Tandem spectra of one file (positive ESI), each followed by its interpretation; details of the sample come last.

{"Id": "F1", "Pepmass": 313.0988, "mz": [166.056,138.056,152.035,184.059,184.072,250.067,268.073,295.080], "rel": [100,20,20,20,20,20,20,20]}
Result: Ion formula probably C11H18N2NaO7+. Another ion of the same compound would help confirm this. tR 377 s.

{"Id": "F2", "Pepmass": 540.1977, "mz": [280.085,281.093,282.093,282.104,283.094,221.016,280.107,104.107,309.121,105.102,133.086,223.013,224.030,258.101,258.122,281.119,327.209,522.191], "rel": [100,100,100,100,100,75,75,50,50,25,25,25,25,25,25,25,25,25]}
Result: Low-mass fragments fit 105.102 C4H13N2O+, 104.107 C5H14NO+. Often a marker: 104.107 (choline); isomers are possible. Formula candidates: C27H30N3O9+ 0.10. tR 377 s.

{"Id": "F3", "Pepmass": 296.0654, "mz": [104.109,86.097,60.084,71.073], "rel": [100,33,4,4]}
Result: The ion is C8H20KNO6P+. Another ion of the same compound would help confirm this. Much of the strong signal is not assigned to this ion. tR 377 s.

{"Id": "F4", "Pepmass": 285.1549, "mz": [136.089,153.121,119.063,67.058,82.066,87.107,124.992,126.001,146.075,167.070,185.080,207.032,208.024,267.125], "rel": [100,44,9,5,5,5,5,5,5,5,5,5,5,5], "label": ["","","","","C5H8N+","","","","","C9H11O3+","","","",""]}
Result: Tentatively Pro-Gln, NC(=O)CCC(NC(=O)C1CCCN1)C(=O)O or a related isomer (C10H17N3O4, [M+CH3CN+H]+). Another ion of the same compound would help confirm this. Estimated probability 0.50. tR 378 s.

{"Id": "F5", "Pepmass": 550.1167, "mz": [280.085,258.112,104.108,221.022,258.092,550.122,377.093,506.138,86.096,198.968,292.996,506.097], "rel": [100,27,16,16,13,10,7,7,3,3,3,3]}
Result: Formula candidates: C16H30N3O14P2+ 0.21; C17H29NO17P+ 0.20. tR 378 s.

{"Id": "F6", "Pepmass": 247.1292, "mz": [72.082,84.042,184.097,55.053,86.096,118.082,124.089,100.073,142.081,56.051,84.088,130.048,130.120,138.093,146.087,156.093,230.096,230.105], "rel": [100,76,35,11,11,11,11,9,9,6,6,6,6,6,6,6,6,6], "label": ["C4H10N+","","C9H14NO3+ (loss of CH5NO2)","C4H7+","C5H12N+","","","","","C3H6N+","","","","","","","",""]}
Result: Ion C10H19N2O5+, likely [M+H]+ of C10H18N2O5; structure open. Class: Carboxylic acids and derivatives. This scan alone may not settle the call. Estimated probability 0.81. tR 379 s.
Structure candidates for C10H18N2O5 [M+H]+, most likely first: gamma-glutamylvaline, CC(C)C(NC(=O)CCC(N)C(=O)O)C(=O)O 0.18; 2-amino-5-[[(1S)-1-carboxybutyl]amino]-5-oxopentanoic acid, CCCC(NC(=O)CCC(N)C(=O)O)C(=O)O 0.04; Val-Glu, CC(C)C(N)C(=O)NC(CCC(=O)O)C(=O)O 0.04; not listed 0.74

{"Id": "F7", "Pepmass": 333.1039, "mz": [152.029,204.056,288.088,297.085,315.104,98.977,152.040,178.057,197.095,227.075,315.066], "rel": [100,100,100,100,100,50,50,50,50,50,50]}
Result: The ion is C14H18N2NaO6+. Another ion of the same compound would help confirm this. tR 379 s.

{"Id": "F8", "Pepmass": 291.1169, "mz": [84.044,116.067,130.049,145.049,162.073,168.063,228.089,56.047,56.051,85.026,102.056,150.061,196.061], "rel": [100,44,27,11,10,10,6,4,4,4,4,4,4], "label": ["C4H6NO+","","C5H8NO3+","C6H9O4+","","","","","","","","",""]}
Result: Ion C11H19N2O7+, likely [M+H]+ of C11H18N2O7; structure open. Class: Carboxylic acids and derivatives. Estimated probability 0.88. tR 379 s.
Structure candidates for C11H18N2O7 [M+H]+, most likely first: COC(=O)CCC(NC(=O)CCC(N)C(=O)O)C(=O)O (in silico) 0.19; not listed 0.81

{"Id": "F9", "Pepmass": 333.1045, "mz": [152.031,170.038,204.054,288.083,297.082,315.089,315.104,249.092,333.102], "rel": [100,67,67,67,67,67,67,33,33], "label": ["C5H7NNaO3+","","","C13H15NNaO5+ (loss of CH3NO)","","","","","C14H18N2NaO6+ precursor"]}
Result: Likely Glutamyltyrosine, NC(CCC(=O)NC(Cc1ccc(O)cc1)C(=O)O)C(=O)O (C14H18N2O6, [M+Na]+). Class: Carboxylic acids and derivatives. Another ion of the same compound would help confirm this. Estimated probability 0.83. tR 379 s.

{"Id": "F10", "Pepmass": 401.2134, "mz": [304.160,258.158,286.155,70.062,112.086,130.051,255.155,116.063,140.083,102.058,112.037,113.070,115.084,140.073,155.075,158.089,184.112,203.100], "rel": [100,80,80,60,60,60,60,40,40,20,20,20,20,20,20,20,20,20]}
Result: Neutral losses: C6H10O4 to 255.155. tR 379 s.

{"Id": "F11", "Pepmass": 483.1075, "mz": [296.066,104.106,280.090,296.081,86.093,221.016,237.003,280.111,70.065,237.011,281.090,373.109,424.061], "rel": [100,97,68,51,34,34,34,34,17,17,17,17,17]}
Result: Low-mass fragments fit 104.106 C5H14NO+, 70.065 C4H8N+. Often a marker: 104.106 (choline), 70.065 (proline immonium); isomers are possible. tR 379 s.

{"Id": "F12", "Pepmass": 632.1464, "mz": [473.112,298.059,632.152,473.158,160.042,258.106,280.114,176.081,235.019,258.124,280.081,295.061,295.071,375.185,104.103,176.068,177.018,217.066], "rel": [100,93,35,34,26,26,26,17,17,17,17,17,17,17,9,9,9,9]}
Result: No confident match or formula. tR 379 s.

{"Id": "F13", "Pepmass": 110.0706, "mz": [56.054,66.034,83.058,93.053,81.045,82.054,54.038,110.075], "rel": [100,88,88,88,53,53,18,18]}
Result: The ion is C5H8N3+. This scan alone may not settle the call. Much of the strong signal is not assigned to this ion. tR 380 s.

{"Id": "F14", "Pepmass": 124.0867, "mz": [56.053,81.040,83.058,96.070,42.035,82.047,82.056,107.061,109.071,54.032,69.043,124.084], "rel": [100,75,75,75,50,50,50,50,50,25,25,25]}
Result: The ion is C6H10N3+. Possibly formed in the source. Much of the strong signal is not assigned to this ion. tR 380 s.

{"Id": "F15", "Pepmass": 198.0855, "mz": [81.033,153.064,85.028,109.029,69.033,53.036,92.045,99.049,138.046,152.071,153.050,198.089], "rel": [100,53,40,40,26,13,13,13,13,13,13,13], "label": ["C5H5O+","C5H10N2NaO2+ (loss of CH3NO)","C4H5O2+","","C4H5O+","","","","","","",""]}
Result: [M+Na]+ of C6H13N3O3; best candidate, uncertain: Citrulline, NC(=O)NCCCC(N)C(=O)O. Another ion of the same compound would help confirm this. Estimated probability 0.56. tR 380 s.

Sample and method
Species: Homo sapiens
MS platform: ABI Sciex 6600 TripleTOF
Run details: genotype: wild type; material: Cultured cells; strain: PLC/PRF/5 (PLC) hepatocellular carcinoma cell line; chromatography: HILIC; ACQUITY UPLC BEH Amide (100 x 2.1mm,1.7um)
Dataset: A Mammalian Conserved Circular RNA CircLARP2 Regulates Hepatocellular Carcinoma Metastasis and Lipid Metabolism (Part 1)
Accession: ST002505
